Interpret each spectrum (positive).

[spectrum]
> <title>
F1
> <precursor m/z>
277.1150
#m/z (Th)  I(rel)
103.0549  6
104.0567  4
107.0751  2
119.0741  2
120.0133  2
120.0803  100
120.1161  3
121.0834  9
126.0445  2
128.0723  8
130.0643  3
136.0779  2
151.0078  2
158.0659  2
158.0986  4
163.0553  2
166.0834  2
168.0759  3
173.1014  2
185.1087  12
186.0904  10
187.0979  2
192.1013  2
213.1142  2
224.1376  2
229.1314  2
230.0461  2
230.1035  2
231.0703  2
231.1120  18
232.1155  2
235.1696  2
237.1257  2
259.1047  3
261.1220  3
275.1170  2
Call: Tentative formulas, best first: C15H15F2N2O+ (73% of fragment height). By mass alone: 128.0723 C6H10NO2+. It comes off at 8.9 min.

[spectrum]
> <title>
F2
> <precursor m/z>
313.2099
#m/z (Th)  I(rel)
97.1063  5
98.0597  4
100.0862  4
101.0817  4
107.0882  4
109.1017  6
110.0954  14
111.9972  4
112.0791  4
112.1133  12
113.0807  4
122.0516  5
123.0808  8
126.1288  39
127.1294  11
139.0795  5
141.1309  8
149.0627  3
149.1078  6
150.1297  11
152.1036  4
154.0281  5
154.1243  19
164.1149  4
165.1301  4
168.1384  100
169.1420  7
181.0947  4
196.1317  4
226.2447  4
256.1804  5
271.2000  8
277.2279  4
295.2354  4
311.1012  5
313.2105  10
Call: Tentative formulas, best first: C16H29N2O4+ (65% of fragment height). By mass alone: 154.1243 C9H16NO+, 126.1288 C8H16N+, 112.1133 C7H14N+, 109.1017 C8H13+. It comes off at 10.3 min.

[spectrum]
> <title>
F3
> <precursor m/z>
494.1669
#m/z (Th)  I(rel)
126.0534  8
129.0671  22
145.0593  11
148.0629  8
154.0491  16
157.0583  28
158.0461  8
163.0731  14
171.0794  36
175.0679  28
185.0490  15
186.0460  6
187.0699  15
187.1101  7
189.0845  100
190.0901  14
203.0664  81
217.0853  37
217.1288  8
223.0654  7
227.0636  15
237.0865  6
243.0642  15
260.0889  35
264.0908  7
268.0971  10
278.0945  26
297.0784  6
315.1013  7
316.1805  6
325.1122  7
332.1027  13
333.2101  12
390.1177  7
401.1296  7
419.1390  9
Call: By mass alone: 145.0593 C5H9N2O3+. It comes off at 1.9 min.

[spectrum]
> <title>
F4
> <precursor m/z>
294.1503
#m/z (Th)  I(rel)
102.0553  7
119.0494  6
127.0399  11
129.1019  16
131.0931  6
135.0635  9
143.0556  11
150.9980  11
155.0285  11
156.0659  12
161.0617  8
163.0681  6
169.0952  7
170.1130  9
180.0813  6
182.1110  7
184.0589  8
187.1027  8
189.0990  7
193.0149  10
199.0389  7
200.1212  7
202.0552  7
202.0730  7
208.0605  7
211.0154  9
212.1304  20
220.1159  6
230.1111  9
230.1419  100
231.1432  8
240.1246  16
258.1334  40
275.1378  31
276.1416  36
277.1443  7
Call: Neutral losses: H2O to 276.1416. By mass alone: 102.0553 C4H8NO2+. It comes off at 6.2 min.

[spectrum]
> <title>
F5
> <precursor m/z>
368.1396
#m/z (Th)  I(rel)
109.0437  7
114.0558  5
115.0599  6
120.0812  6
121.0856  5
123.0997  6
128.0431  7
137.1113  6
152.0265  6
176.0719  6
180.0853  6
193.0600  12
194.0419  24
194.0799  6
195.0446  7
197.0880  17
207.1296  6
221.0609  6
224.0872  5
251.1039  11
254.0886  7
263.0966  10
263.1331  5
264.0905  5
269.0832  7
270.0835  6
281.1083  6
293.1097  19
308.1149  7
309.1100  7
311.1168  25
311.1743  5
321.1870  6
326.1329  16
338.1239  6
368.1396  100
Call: Neutral losses: C2H5NO2 to 293.1097. By mass alone: 121.0856 C5H13O3+, 114.0558 C5H8NO2+. It comes off at 9.9 min.

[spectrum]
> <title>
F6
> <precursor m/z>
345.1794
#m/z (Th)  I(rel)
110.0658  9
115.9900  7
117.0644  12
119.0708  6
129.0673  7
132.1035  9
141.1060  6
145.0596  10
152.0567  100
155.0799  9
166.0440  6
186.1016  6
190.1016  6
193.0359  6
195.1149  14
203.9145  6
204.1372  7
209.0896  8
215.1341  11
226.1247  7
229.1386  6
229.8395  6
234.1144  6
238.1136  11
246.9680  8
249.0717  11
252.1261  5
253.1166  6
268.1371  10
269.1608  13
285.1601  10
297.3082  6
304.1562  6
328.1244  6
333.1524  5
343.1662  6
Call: Neutral losses: C2H4O2 to 285.1601. By mass alone: 132.1035 C6H14NO2+, 117.0644 C4H9N2O2+. It comes off at 3.0 min.

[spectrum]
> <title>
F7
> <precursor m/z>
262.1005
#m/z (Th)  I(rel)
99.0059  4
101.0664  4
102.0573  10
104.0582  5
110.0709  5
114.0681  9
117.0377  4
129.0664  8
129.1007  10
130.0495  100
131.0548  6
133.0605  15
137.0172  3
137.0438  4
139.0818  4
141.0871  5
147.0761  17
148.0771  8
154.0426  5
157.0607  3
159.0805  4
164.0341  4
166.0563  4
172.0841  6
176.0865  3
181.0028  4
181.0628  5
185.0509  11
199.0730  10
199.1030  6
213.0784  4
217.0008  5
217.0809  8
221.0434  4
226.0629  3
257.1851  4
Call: Tentative composition C9H16N3O6+. This scan alone may not settle the call. It comes off at 2.1 min.
Chance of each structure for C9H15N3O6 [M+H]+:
  gamma-Glutamylasparagine, NC(=O)CC(NC(=O)CCC(N)C(=O)O)C(=O)O 0.09
  aspartylglutamine, NC(=O)CCC(NC(=O)C(N)CC(=O)O)C(=O)O 0.06
  none of these 0.85
Peaks:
  m/z 217.0809 C8H13N2O5+ loss of CH3NO
  m/z 199.0730 C8H11N2O4+ loss of CH5NO2
  m/z 181.0628 C8H9N2O3+ loss of CH7NO3
  m/z 147.0761 C5H11N2O3+
  m/z 133.0605 C4H9N2O3+
  m/z 130.0495 C5H8NO3+
  m/z 129.1007 C6H13N2O+
  m/z 129.0664 C5H9N2O2+
  m/z 110.0709 C5H8N3+

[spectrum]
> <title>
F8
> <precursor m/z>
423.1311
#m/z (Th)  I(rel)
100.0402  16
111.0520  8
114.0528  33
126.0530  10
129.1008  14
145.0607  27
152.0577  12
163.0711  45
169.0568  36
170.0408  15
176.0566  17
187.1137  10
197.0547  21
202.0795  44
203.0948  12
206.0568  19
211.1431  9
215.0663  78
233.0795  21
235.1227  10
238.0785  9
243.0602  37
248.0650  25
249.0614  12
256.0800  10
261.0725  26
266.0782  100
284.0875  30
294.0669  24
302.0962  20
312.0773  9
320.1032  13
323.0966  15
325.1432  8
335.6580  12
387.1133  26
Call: Tentative formulas, best first: C21H19N4O6+ (100% of fragment height). Neutral losses: 2 H2O to 387.1133. By mass alone: 100.0402 C4H6NO2+. It comes off at 2.7 min.

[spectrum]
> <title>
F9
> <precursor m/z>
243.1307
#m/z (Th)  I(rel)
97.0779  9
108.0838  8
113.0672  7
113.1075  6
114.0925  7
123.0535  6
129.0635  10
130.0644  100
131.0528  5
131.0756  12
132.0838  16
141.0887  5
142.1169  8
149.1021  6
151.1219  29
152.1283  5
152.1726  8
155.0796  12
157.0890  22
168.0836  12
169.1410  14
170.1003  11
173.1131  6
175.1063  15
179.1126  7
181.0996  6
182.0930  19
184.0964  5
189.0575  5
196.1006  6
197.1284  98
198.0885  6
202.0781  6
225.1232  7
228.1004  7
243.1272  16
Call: By mass alone: 113.1075 C6H13N2+, 97.0779 C5H9N2+. It comes off at 8.9 min.

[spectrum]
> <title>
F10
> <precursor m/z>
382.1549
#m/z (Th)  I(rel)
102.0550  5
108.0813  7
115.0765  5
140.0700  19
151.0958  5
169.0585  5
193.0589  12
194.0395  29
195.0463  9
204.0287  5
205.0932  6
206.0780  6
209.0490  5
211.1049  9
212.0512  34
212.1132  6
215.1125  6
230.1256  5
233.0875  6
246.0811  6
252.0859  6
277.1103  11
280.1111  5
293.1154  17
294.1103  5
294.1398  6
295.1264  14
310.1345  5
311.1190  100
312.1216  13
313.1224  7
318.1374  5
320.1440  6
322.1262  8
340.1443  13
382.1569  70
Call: Neutral losses: C2H2O to 340.1443. By mass alone: 102.0550 C4H8NO2+. It comes off at 9.7 min.

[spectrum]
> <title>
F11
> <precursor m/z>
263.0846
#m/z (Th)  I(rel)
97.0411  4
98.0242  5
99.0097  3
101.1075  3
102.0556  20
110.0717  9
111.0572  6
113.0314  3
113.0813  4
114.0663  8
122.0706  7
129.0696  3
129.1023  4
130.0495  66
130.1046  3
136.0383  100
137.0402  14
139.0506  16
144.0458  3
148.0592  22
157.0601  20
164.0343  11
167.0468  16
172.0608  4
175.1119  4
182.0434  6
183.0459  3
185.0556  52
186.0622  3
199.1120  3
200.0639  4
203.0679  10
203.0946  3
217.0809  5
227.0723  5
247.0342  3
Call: Tentative formulas, best first: C9H15N2O7+ (89% of fragment height). By mass alone: 111.0572 C5H7N2O+, 102.0556 C4H8NO2+, 98.0242 C4H4NO2+. It comes off at 1.9 min.

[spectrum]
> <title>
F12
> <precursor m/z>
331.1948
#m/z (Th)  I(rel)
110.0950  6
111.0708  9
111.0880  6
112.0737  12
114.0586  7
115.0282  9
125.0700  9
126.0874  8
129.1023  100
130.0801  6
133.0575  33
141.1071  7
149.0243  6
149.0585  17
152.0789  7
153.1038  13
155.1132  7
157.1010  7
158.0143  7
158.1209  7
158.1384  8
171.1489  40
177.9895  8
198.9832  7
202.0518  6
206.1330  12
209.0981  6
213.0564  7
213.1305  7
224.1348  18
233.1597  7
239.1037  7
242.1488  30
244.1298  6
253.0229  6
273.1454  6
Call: By mass alone: 158.1384 C6H16N5+. It comes off at 2.9 min.

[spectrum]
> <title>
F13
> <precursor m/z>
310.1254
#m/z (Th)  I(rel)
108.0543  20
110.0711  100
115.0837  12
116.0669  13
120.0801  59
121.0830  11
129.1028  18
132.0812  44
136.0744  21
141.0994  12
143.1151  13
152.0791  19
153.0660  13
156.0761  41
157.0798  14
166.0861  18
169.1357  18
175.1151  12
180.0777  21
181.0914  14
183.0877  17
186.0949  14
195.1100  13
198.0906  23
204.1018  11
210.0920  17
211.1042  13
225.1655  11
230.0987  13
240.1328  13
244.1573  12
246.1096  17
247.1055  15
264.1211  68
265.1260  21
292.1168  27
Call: Tentative formulas, best first: C10H20N3O8+ (84% of fragment height). If right, neutral C10H19N3O8, [M+H]+. Assuming C10H20N3O8+: main product ions: 292.1168 C10H18N3O7+, 264.1211 C9H18N3O6+, 246.1096 C9H16N3O5+, 230.0987 C5H16N3O7+, 183.0877 C6H15O6+, 180.0777 C8H10N3O2+, 166.0861 C9H12NO2+, 156.0761 C6H10N3O2+, 153.0660 C7H9N2O2+, 136.0744 C8H10NO+, 132.0812 C9H10N+, 129.1028 C6H13N2O+, 120.0801 C8H10N+, 110.0711 C5H8N3+, 108.0543 C5H6N3+. Neutral losses: H2O to 292.1168, CH2O2 to 264.1211, CH2O2 + H2O to 246.1096. It comes off at 8.4 min.

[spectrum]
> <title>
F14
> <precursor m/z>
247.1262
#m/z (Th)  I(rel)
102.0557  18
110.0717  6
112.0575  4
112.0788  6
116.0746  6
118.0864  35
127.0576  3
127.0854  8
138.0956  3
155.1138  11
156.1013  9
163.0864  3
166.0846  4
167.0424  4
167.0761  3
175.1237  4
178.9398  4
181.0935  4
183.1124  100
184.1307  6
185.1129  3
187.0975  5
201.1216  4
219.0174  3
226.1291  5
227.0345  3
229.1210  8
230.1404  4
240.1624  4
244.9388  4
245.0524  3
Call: Tentative formulas, best first: C10H19N2O5+ (62% of fragment height). By mass alone: 118.0864 C5H12NO2+. It comes off at 2.9 min.

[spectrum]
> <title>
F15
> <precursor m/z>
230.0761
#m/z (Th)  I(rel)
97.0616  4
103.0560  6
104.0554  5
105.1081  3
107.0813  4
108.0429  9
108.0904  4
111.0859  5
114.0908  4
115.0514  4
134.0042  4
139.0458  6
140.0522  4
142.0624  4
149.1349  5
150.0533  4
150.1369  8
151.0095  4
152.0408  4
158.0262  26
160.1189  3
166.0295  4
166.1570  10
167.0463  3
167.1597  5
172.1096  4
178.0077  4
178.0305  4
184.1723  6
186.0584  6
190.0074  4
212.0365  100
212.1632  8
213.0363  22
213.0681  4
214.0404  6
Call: Tentative composition C11H13NNaO3+. This ion alone may not settle the call. Some main peaks are unassigned, so the spectrum may be mixed. It comes off at 9.8 min.

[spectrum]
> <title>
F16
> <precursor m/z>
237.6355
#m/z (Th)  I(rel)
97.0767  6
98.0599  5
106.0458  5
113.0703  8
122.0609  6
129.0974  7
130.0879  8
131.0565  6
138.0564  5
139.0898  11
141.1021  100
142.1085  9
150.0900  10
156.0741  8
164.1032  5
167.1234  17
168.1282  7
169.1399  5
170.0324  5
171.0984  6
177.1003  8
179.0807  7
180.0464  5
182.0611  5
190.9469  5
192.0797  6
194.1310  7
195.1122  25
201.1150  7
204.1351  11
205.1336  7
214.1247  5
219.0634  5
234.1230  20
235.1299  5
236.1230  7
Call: No confident match or formula. It comes off at 2.0 min.

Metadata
Source given for the study: Colostethus panamansis
Acquired on: maXis
Run details: setting: ventral skin; extract: ethyl acetate; medium: R2A broth
Dataset: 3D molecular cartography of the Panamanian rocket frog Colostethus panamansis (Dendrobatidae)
